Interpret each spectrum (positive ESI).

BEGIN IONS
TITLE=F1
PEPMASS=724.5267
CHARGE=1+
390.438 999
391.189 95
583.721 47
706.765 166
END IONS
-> Best ion formula, uncertain: C41H75NO7P+. Much of the strong signal is not assigned to this ion. Observed at 55.5 min.

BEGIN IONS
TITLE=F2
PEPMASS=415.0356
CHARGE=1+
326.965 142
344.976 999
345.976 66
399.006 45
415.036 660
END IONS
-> Likely inorganic or metal-containing ion. Confidence 0.80. Observed at 56.2 min.

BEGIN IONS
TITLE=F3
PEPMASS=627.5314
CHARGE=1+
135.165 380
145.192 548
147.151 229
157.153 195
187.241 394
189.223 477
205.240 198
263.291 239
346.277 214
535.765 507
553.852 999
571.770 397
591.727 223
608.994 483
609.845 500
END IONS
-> The ion is C41H71O4+. This scan alone may not settle the call. Observed at 56.3 min.

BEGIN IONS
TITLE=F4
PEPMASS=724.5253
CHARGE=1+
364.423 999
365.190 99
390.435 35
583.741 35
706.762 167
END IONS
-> Best ion formula, uncertain: C41H75NO7P+. Much of the strong signal is not assigned to this ion. Observed at 56.6 min.

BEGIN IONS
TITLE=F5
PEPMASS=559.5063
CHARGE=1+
91.054 141 C7H7+
93.070 537 C7H9+
95.086 999 C7H11+
97.065 485 C6H9O+
97.101 319 C7H13+
105.070 97 C8H9+
107.085 359 C8H11+
109.101 476 C8H13+
111.117 93 C8H15+
119.086 147 C9H11+
121.101 534 C9H13+
123.117 132 C9H15+
133.102 134 C10H13+
135.117 347 C10H15+
137.132 82 C10H17+
147.117 82 C11H15+
149.132 144 C11H17+
158.810 44
169.918 48
182.802 34
213.877 38
264.268 50
279.268 687 C19H35O+
406.166 49
454.795 43
536.647 45
541.498 77 C37H65O2+ (H2O lost)
END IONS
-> Best ion formula, uncertain: C37H67O3+. This ion alone may not settle the call. Confidence 0.84. Observed at 56.6 min.

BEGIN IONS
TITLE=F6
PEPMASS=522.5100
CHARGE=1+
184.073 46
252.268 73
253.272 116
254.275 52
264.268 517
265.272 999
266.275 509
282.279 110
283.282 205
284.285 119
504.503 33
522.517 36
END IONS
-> Likely inorganic or metal-containing ion. This scan alone may not settle the call. Confidence 0.77. Observed at 56.6 min.

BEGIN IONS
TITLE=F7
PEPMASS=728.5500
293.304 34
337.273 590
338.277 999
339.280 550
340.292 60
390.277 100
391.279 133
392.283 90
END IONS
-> Best ion formula, uncertain: C41H77NO7P+. What was isolated is the M+2 isotope of that ion. Confidence 0.67. Observed at 56.8 min.

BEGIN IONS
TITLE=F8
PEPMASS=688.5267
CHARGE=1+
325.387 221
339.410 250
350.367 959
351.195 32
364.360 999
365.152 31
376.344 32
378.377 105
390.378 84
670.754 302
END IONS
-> The ion is C38H75NO7P+. This scan alone may not settle the call. Much of the strong signal is not assigned to this ion. Observed at 57.1 min.

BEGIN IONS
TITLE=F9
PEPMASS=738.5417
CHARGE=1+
91.054 61 C7H7+
93.070 204 C7H9+
95.086 191 C7H11+
97.065 78 C6H9O+
105.070 63 C8H9+
107.086 178 C8H11+
109.101 119 C8H13+
119.086 82 C9H11+
121.101 214 C9H13+
123.117 41 C9H15+
129.055 180 C6H9O3+
131.086 91 C10H11+
133.101 58 C10H13+
135.117 143 C10H15+
145.101 74 C11H13+
149.096 44 C10H13O+
149.132 51 C11H17+
159.117 93 C12H15+
173.132 67 C13H17+
184.073 92 C5H15NO4P+
191.179 217 C14H23+
257.226 242 C19H29+
275.237 52 C19H31O+
292.300 294 C20H38N+
310.311 38
349.274 999 C22H37O3+
363.290 50 C23H39O3+
390.277 382 C20H41NO4P+
END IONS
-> C42H77NO7P+; most likely C42H76NO7P as [M+H]+. No structure assigned. Confidence 0.98. Observed at 57.1 min.

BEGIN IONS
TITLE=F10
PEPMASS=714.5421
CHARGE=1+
95.086 67 C7H11+
97.101 43 C7H13+
109.101 38
121.101 52 C9H13+
135.117 54 C10H15+
149.132 35
251.237 34
292.300 78 C20H38N+
311.258 34
325.273 999 C20H37O3+
337.274 121 C21H37O3+
339.289 356 C21H39O3+
376.261 57 C19H39NO4P+
390.276 139 C20H41NO4P+
END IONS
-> C40H77NO7P+; most likely C40H76NO7P as [M+H]+. No structure assigned. Confidence 0.99. Observed at 57.4 min.

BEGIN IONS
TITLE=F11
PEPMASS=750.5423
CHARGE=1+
93.070 31
184.073 999 C5H15NO4P+
185.077 228
186.077 96
359.259 41 C23H35O3+
361.273 179 C23H37O3+
387.288 35
390.276 36
END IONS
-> Best ion formula, uncertain: C43H77NO7P+. Confidence 0.82. Observed at 57.5 min.

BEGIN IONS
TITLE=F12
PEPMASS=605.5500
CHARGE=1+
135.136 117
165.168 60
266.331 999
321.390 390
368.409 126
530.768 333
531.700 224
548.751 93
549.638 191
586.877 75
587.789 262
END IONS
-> The ion is C39H73O4+. This scan alone may not settle the call. Observed at 57.7 min.

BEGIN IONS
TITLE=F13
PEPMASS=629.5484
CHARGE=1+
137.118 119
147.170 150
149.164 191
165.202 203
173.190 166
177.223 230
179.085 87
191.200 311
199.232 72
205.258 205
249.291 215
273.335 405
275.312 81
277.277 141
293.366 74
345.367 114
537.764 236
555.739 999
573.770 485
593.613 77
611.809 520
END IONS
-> The ion is C41H73O4+. This scan alone may not settle the call. Observed at 57.7 min.

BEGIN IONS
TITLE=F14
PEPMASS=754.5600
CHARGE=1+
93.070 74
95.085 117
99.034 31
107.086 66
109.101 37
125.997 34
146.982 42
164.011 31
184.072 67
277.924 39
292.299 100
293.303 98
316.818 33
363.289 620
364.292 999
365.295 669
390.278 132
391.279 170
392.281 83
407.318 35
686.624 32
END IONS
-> Low-mass fragments fit 107.086 C8H11+, 95.085 C7H11+, 93.070 C7H9+. No formula scored well. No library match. Observed at 57.7 min.

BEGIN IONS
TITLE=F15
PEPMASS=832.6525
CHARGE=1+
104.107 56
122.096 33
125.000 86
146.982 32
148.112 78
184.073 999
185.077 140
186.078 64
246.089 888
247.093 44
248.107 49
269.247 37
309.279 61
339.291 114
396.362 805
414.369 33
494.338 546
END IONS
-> Low-mass fragments fit 148.112 C10H14N+, 104.107 C5H14NO+. No formula scored well. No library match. Observed at 57.8 min.

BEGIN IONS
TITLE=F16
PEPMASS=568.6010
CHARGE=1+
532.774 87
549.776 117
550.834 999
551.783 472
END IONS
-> The ion is C37H78NO2+. This scan alone may not settle the call. Observed at 57.9 min.

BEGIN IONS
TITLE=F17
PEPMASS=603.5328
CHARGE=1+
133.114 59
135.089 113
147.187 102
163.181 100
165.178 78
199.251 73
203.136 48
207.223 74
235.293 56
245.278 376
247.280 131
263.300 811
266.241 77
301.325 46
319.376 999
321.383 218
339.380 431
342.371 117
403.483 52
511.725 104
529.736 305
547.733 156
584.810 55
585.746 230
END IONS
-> Best ion formula, uncertain: C39H71O4+. This scan alone may not settle the call. Observed at 57.9 min.

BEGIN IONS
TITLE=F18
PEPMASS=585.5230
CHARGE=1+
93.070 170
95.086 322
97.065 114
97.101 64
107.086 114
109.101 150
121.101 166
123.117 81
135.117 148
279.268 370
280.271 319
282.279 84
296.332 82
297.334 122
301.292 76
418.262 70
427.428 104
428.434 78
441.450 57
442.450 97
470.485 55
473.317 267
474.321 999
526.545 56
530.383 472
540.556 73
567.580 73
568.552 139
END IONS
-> Low-mass fragments fit 135.117 C10H15+, 123.117 C9H15+, 121.101 C9H13+, 109.101 C8H13+, 107.086 C8H11+, 97.101 C7H13+, 97.065 C6H9O+, 95.086 C7H11+, 93.070 C7H9+. No formula scored well. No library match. Observed at 58.1 min.

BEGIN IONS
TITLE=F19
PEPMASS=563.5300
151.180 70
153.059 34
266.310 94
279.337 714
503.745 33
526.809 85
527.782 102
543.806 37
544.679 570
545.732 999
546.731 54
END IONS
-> Likely inorganic or metal-containing ion. Confidence 0.65. Observed at 58.5 min.

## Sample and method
Organism: Homo sapiens
Acquired on: LTQ Orbitrap Velos
Preparation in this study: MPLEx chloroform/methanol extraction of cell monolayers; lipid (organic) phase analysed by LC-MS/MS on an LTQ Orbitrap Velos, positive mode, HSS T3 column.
Sample: time: 12 h; method: lipidomics LC-MS/MS positive mode, HSS T3 column, LTQ Orbitrap Velos; treatment: icMERS-CoV infection; material: primary human airway epithelial cells
Title: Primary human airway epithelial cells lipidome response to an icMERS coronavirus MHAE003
